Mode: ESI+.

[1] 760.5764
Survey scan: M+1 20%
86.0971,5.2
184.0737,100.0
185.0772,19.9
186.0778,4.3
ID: Tentatively the lipid PC 34:2 (C42H80NO8P, [M+H]+). What was isolated is the M+2 isotope of that ion. RT 1964 s. Energy setting: 30.

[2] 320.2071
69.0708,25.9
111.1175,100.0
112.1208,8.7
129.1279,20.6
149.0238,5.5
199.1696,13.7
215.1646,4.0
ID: Likely formula C15H26O6 ([M+NH4]+, ion C15H30NO6+). The spectrum may be mixed. RT 1797 s. Energy setting: 30.
Fragment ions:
  69.0708 C5H9+
  111.1175 C8H15+
  129.1279 C8H17O+
  149.0238 C8H5O3+
  199.1696 C12H23O2+
  215.1646 C12H23O3+

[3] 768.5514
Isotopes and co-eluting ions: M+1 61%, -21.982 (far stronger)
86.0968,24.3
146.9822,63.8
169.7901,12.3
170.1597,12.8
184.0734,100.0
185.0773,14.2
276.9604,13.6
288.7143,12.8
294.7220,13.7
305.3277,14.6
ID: Ion formula probably C43H79NO8P+. RT 1993 s. Energy setting: 30.

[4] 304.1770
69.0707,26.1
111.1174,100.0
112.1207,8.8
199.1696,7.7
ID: Tentatively N=C(N)NCCCC1NC(=O)C(Cc2ccccc2)NC1=O or a related isomer (C15H21N5O2, [M+H]+). This spectrum alone may not be enough to confirm it. The spectrum may be mixed. RT 1860 s. Energy setting: 30.
Candidates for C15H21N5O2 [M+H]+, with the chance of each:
  N=C(N)NCCCC1NC(=O)C(Cc2ccccc2)NC1=O (52%)
  none of these (48%)
Fragment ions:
  69.0707 C5H9+
  111.1174 C8H15+

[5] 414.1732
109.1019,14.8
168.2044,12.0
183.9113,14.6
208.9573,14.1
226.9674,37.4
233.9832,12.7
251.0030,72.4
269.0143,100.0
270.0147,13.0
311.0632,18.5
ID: Formula: undetermined. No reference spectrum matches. RT 1947 s. Energy setting: 30.

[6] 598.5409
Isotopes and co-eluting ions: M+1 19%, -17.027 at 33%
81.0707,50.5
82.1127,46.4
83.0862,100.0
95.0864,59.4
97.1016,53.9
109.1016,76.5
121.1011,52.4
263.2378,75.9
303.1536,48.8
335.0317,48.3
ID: Ion formula probably C36H72NO5+. RT 1968 s. Energy setting: 30.
Fragment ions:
  81.0707 C6H9+
  83.0862 C6H11+
  95.0864 C7H11+
  97.1016 C7H13+
  109.1016 C8H13+
  121.1011 C9H13+
  263.2378 C18H31O+

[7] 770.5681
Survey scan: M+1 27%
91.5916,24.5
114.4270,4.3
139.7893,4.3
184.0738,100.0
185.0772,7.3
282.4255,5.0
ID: Ion formula probably C43H81NO8P+. RT 1933 s. Energy setting: 30.
Fragment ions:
  184.0738 C5H15NO4P+

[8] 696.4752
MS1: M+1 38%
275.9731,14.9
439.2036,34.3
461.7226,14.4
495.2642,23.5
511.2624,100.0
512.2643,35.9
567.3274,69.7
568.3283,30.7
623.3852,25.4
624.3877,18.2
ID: Ion formula probably C37H72KNO6P+. This ion alone may not settle the call. RT 1758 s. Energy setting: 30.

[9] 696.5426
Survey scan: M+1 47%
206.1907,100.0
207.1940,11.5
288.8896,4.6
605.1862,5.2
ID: Candidate ion formulas, none certain: C40H74NO8+, score 0.12. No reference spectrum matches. RT 1878 s. Energy setting: 30.

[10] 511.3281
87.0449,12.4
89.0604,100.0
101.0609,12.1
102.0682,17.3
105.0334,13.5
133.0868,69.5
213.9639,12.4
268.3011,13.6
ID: Formula: undetermined. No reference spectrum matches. RT 1933 s. Energy setting: 30.

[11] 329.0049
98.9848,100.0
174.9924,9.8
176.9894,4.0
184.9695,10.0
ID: Reads as inorganic or metal-containing ion. This scan alone may not settle the call. RT 1780 s. Energy setting: 30.

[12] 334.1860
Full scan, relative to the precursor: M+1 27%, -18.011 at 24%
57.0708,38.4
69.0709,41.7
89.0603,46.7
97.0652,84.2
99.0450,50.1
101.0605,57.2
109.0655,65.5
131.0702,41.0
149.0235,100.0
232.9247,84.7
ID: Ion formula probably C15H28NO7+. This spectrum alone may not be enough to confirm it. RT 1966 s. Energy setting: 30.
Fragment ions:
  57.0708 C4H9+
  69.0709 C5H9+
  89.0603 C4H9O2+
  97.0652 C6H9O+
  99.0450 C5H7O2+
  101.0605 C5H9O2+
  109.0655 C7H9O+
  131.0702 C6H11O3+
  149.0235 C8H5O3+

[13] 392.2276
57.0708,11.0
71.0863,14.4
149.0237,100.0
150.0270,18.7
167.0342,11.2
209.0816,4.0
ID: Ion formula probably C18H34NO8+. This spectrum alone may not be enough to confirm it. The spectrum may be mixed. RT 1775 s. Energy setting: 30.
Fragment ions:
  57.0708 C4H9+
  71.0863 C5H11+
  149.0237 C8H5O3+
  167.0342 C8H7O4+
  209.0816 C11H13O4+

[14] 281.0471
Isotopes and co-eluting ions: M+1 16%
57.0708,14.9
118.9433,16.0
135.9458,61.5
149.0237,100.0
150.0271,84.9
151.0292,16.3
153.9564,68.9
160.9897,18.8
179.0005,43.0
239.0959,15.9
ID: Formula: undetermined. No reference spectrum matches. RT 1929 s. Energy setting: 30.

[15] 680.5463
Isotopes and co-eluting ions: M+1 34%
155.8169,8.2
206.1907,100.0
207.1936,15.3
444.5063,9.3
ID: Probably HexCer 34:2;O2, C40H75NO8, as [M+H-H2O]+. RT 1924 s. Energy setting: 30.
Fragment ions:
  206.1907 C14H24N+

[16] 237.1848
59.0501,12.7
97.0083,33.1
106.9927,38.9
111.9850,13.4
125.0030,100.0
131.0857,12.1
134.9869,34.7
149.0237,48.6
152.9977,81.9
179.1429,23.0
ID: Composition C15H25O2+; not identified further. This scan alone may not settle the call. Some main peaks are unassigned, so the spectrum may be mixed. The spectrum may be mixed. RT 1906 s. Energy setting: 30.

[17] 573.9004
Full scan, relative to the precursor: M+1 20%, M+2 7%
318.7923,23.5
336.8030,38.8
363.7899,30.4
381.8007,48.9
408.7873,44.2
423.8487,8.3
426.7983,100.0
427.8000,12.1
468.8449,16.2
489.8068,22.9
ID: Reads as inorganic or metal-containing ion. RT 1881 s. Energy setting: 30.

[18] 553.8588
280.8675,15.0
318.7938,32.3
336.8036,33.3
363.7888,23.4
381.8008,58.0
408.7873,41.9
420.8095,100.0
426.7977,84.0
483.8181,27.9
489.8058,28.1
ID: Reads as inorganic or metal-containing ion. RT 1883 s. Energy setting: 30.

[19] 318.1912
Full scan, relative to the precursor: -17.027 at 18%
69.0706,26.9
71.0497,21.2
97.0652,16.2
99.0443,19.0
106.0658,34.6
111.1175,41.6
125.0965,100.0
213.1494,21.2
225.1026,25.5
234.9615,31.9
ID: Ion formula probably C15H28NO6+. RT 1857 s. Energy setting: 30.
Fragment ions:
  69.0706 C5H9+
  71.0497 C4H7O+
  97.0652 C6H9O+
  99.0443 C5H7O2+
  111.1175 C8H15+
  125.0965 C8H13O+
  213.1494 C12H21O3+

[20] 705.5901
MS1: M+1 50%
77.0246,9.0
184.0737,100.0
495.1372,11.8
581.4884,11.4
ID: Probably SM 34:0;O2, C39H81N2O6P, as [M+H]+. RT 1985 s. Energy setting: 30.
Fragment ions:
  184.0737 C5H15NO4P+

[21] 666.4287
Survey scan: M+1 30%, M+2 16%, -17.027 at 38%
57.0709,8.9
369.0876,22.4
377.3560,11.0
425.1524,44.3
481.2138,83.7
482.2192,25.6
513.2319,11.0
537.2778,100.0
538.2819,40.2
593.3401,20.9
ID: Candidate ion formulas, none certain: C40H61NO5P+, score 0.15. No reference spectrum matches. RT 1739 s. Energy setting: 30.

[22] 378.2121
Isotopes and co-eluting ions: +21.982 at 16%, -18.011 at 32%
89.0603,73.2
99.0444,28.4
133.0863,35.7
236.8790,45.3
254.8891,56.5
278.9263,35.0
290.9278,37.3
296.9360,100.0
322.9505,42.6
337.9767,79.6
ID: Formula: undetermined. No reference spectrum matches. RT 1914 s. Energy setting: 30.

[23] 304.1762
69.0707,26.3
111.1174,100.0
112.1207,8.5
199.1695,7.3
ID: Candidate ion formulas, none certain: C14H26NO6+, score 0.29. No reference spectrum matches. The spectrum may be mixed. RT 1749 s. Energy setting: 30.

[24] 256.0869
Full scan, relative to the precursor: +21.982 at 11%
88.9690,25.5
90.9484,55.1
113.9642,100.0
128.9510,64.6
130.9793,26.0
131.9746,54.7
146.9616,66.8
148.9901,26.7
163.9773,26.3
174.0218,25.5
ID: Probably not a sample metabolite as such: iron adduct ion, FeC10H20N2O2+. RT 1784 s. Energy setting: 30.

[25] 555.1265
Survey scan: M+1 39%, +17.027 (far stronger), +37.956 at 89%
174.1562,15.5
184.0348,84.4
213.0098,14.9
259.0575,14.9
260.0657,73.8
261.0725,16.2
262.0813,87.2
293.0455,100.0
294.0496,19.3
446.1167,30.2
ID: Ion formula probably C36H27S3+. RT 1756 s. Energy setting: 30.
Candidates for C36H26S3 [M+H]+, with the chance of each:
  c1ccc(Sc2ccc(-c3ccc(Sc4ccc(-c5ccc(Sc6ccccc6)cc5)cc4)cc3)cc2)cc1 (29%)
  none of these (71%)
Fragment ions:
  184.0348 C12H8S+•
  259.0575 C18H11S+
  260.0657 C18H12S+•
  262.0813 C18H14S+•
  293.0455 C18H13S2+
  446.1167 C30H22S2+•

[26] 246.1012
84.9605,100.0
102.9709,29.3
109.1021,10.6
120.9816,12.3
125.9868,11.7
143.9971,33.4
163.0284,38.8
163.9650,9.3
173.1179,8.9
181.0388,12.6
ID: Probably not a sample metabolite as such: calcium adduct ion, CaC9H20NO4+. RT 1850 s. Energy setting: 30.

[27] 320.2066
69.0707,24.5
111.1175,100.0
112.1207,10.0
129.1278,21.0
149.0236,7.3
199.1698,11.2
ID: Likely formula C15H26O6 ([M+NH4]+, ion C15H30NO6+). The spectrum may be mixed. RT 1875 s. Energy setting: 30.
Fragment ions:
  69.0707 C5H9+
  111.1175 C8H15+
  129.1278 C8H17O+
  149.0236 C8H5O3+
  199.1698 C12H23O2+

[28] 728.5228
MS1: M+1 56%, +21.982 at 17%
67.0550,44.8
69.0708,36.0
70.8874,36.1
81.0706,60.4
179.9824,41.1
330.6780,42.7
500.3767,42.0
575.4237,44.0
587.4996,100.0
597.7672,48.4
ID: Ion formula probably C40H75NO8P+. RT 1974 s. Energy setting: 30.

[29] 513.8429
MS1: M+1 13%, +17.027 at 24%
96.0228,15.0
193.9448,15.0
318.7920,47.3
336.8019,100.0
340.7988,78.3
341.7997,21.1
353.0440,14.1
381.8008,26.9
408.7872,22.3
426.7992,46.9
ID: Reads as inorganic or metal-containing ion. RT 1881 s. Energy setting: 30.

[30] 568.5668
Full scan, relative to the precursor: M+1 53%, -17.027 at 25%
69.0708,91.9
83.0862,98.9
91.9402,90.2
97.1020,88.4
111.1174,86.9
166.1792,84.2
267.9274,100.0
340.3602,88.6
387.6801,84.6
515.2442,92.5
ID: Composition C36H74NO3+; not identified further. This scan alone may not settle the call. Some main peaks are unassigned, so the spectrum may be mixed. RT 1925 s. Energy setting: 30.

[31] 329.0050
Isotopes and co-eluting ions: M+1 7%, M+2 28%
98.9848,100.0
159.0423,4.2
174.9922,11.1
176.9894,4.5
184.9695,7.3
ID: Candidate ion formulas, none certain: C6H11N4O8P2+, score 0.12. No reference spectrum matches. RT 1886 s. Energy setting: 30.

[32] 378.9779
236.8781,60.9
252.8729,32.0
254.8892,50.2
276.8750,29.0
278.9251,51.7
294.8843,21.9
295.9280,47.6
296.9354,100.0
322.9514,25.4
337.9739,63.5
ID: Reads as inorganic or metal-containing ion. The spectrum may be mixed. RT 1881 s. Energy setting: 30.

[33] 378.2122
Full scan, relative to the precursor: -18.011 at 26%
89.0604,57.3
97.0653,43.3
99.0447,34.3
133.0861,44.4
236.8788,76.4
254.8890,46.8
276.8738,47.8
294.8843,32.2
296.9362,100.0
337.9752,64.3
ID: Formula: undetermined. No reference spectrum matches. RT 1987 s. Energy setting: 30.

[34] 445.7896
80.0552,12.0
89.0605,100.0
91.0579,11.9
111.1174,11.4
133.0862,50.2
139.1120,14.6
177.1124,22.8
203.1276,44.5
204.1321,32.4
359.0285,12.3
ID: Formula: undetermined. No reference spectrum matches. The spectrum may be mixed. RT 1784 s. Energy setting: 30.

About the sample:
Source given for the study: Reticulitermes speratus
MS platform: Q Exactive
Run details: organism: Reticulitermes speratus; tissue: King food; isolate: KF_MT552
